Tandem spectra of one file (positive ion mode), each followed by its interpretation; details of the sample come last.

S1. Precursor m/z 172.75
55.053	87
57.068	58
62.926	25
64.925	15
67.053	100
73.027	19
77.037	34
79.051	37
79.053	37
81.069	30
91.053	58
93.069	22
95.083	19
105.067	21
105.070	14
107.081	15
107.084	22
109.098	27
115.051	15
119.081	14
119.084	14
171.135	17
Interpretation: No formula scored well. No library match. Observed at 26.0 min.

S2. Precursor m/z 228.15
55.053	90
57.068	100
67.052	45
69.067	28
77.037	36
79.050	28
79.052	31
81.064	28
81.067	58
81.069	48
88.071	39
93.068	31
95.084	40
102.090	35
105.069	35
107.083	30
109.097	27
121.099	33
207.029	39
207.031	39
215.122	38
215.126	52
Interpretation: No formula scored well. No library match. Observed at 26.0 min.

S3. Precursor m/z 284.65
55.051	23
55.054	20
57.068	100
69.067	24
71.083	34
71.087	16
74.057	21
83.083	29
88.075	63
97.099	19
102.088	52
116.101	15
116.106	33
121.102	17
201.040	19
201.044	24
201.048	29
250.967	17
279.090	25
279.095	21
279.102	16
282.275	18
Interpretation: By mass alone: 55.054 C4H7+. No formula scored well. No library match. Observed at 26.0 min.

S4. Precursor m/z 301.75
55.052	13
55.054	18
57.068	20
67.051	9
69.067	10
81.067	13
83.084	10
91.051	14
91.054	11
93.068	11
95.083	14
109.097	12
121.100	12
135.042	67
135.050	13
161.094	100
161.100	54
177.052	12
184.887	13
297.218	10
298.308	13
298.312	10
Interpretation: By mass alone: 91.054 C7H7+, 55.054 C4H7+. No formula scored well. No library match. Observed at 26.0 min.

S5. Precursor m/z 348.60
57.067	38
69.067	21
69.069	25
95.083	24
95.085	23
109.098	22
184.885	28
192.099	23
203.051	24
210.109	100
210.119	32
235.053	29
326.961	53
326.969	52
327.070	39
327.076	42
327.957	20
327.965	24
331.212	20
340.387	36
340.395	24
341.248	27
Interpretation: By mass alone: 95.085 C7H11+. No formula scored well. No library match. Observed at 26.0 min.

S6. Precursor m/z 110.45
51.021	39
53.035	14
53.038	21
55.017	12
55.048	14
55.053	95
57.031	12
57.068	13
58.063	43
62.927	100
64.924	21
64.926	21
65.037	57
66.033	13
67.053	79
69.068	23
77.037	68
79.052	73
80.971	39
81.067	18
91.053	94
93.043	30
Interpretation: No formula scored well. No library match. Observed at 26.0 min.

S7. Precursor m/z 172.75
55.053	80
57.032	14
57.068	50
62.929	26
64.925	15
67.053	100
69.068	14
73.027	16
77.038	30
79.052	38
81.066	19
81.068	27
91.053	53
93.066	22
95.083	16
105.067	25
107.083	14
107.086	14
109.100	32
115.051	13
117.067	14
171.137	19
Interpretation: No formula scored well. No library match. Observed at 26.0 min.

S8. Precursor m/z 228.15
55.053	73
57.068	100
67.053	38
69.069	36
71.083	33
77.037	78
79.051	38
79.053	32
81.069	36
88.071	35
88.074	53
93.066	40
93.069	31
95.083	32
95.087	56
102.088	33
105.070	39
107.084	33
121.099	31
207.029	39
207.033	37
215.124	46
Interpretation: By mass alone: 105.070 C8H9+. No formula scored well. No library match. Observed at 26.0 min.

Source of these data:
Organism listed for the study: Water
Material: river water passive sampler extract
Method: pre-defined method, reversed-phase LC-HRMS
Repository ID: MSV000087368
